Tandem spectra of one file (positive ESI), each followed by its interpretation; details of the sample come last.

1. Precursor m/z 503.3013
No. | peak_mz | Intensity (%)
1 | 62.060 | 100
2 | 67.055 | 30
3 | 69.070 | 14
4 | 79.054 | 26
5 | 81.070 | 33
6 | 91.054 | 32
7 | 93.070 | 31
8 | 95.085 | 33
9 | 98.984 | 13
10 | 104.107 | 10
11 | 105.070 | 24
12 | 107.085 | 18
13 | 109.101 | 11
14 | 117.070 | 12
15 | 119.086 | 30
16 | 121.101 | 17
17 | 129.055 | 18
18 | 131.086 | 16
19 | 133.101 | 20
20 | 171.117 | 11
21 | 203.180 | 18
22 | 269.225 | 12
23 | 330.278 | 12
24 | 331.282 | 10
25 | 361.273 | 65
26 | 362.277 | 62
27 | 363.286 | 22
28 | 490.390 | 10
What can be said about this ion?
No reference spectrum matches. No formula scored well. Fragments with one fitting formula: 171.117 C13H15+, 133.101 C10H13+, 131.086 C10H11+, 121.101 C9H13+, 119.086 C9H11+, 117.070 C9H9+, 109.101 C8H13+, 107.085 C8H11+, 105.070 C8H9+, 104.107 C5H14NO+, 95.085 C7H11+, 93.070 C7H9+, 91.054 C7H7+, 81.070 C6H9+, 79.054 C6H7+, 69.070 C5H9+, 67.055 C5H7+, 62.060 C2H8NO+. tR 5.1 min.

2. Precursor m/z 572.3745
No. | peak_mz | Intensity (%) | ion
1 | 60.081 | 5 | C3H10N+
2 | 67.055 | 4 | C5H7+
3 | 81.070 | 5 | C6H9+
4 | 86.096 | 17 | C5H12N+
5 | 88.039 | 6 | C3H6NO2+
6 | 93.070 | 4 | 
7 | 95.085 | 5 | C7H11+
8 | 98.984 | 4 | H4O4P+
9 | 104.107 | 63 | C5H14NO+
10 | 105.110 | 3 | 
11 | 106.050 | 4 | 
12 | 125.000 | 7 | C2H6O4P+
13 | 155.010 | 5 | C3H8O5P+
14 | 184.073 | 100 | C5H15NO4P+
15 | 185.077 | 6 | 
16 | 313.273 | 13 | C19H37O3+
17 | 389.305 | 9 | C25H41O3+
18 | 572.371 | 5 | precursor
What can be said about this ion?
Likely the lipid LPC 22:4 (C30H54NO7P, [M+H]+). tR 5.3 min.

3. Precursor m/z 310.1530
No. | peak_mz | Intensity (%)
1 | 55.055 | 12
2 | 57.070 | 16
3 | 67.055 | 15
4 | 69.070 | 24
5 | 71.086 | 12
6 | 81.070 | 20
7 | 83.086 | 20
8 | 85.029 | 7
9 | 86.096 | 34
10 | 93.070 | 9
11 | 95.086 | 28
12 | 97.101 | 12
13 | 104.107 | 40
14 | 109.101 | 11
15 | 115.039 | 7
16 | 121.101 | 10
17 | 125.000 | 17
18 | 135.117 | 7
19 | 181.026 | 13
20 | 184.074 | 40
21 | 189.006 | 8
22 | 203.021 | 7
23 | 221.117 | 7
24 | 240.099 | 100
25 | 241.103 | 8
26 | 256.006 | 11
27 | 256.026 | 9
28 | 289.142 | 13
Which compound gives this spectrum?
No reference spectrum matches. No formula scored well. Fragments with one fitting formula: 135.117 C10H15+, 121.101 C9H13+, 115.039 C5H7O3+, 109.101 C8H13+, 104.107 C5H14NO+, 97.101 C7H13+, 95.086 C7H11+, 93.070 C7H9+, 86.096 C5H12N+, 85.029 C4H5O2+, 83.086 C6H11+, 81.070 C6H9+, 71.086 C5H11+, 69.070 C5H9+, 67.055 C5H7+, 57.070 C4H9+, 55.055 C4H7+. tR 5.3 min.

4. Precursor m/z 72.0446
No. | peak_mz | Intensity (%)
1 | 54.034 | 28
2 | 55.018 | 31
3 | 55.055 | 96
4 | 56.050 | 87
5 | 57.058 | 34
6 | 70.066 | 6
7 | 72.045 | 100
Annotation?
Ion formula C3H6NO+; adduct and structure open. Possibly formed in the source. tR 6.2 min.

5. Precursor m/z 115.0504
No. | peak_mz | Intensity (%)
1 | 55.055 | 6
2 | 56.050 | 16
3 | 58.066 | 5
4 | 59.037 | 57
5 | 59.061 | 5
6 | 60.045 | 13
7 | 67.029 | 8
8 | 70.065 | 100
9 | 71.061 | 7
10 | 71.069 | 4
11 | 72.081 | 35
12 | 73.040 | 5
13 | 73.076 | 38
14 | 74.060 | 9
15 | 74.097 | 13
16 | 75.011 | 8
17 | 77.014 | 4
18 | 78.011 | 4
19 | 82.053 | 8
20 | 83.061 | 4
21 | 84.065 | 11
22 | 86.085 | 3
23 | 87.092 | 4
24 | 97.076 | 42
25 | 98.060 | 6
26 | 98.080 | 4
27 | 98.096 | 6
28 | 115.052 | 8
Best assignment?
Ion formula probably C4H7N2O2+. The call may need more than this one scan. Much of the strong signal is not assigned to this ion. tR 6.7 min.

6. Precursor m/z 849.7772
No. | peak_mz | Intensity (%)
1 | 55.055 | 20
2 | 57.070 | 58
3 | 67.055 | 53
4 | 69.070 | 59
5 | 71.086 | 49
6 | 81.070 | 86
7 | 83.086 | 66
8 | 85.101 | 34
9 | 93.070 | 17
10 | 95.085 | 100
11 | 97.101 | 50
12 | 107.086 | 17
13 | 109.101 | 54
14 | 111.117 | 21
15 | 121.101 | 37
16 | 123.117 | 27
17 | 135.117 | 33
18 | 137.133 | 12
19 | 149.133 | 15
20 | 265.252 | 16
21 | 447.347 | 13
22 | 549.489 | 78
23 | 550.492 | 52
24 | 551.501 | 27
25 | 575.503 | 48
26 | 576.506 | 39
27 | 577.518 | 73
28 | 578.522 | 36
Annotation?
Ion formula probably C53H102NO6+. tR 7.4 min.

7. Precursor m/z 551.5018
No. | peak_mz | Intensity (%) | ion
1 | 55.055 | 7 | C4H7+
2 | 57.070 | 88 | C4H9+
3 | 58.074 | 3 | 
4 | 67.055 | 20 | C5H7+
5 | 69.070 | 22 | C5H9+
6 | 71.086 | 70 | C5H11+
7 | 81.070 | 42 | C6H9+
8 | 83.086 | 38 | C6H11+
9 | 85.101 | 54 | C6H13+
10 | 95.085 | 67 | C7H11+
11 | 96.089 | 3 | 
12 | 97.101 | 26 | C7H13+
13 | 104.107 | 19 | 
14 | 109.101 | 34 | C8H13+
15 | 110.105 | 3 | 
16 | 111.118 | 3 | 
17 | 123.117 | 18 | C9H15+
18 | 137.134 | 9 | 
19 | 184.074 | 19 | 
20 | 239.237 | 22 | C16H31O+
21 | 240.241 | 5 | 
22 | 447.356 | 7 | 
23 | 551.504 | 100 | precursor
What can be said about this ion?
Ion formula probably C35H67O4+. tR 7.4 min.

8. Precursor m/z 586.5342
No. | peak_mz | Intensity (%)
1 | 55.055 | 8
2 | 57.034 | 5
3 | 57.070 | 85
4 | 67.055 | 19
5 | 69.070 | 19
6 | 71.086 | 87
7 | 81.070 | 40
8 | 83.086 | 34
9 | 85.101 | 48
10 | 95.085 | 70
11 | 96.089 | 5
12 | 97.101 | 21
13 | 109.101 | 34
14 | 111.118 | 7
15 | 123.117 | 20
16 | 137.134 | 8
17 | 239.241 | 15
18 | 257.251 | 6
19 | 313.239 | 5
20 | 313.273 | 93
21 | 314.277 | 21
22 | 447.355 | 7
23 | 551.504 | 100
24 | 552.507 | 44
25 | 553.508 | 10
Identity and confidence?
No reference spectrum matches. No formula scored well. Fragments with one fitting formula: 123.117 C9H15+, 109.101 C8H13+, 97.101 C7H13+, 95.085 C7H11+, 85.101 C6H13+, 83.086 C6H11+, 81.070 C6H9+, 71.086 C5H11+, 69.070 C5H9+, 67.055 C5H7+, 57.070 C4H9+, 57.034 C3H5O+, 55.055 C4H7+. tR 7.4 min.

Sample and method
Organism: Mus musculus
Acquired on: Q-Exactive
Study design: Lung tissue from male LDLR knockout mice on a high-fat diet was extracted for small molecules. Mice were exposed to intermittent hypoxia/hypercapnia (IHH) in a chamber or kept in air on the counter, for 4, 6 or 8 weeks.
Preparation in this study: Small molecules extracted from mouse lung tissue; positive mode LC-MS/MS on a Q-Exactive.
Material: lung tissue
Genotype: LDLR knockout
Method: positive mode LC-MS/MS, Q-Exactive
Medium: high-fat diet
Title: Mouse Lung Tissue Extract
Accession: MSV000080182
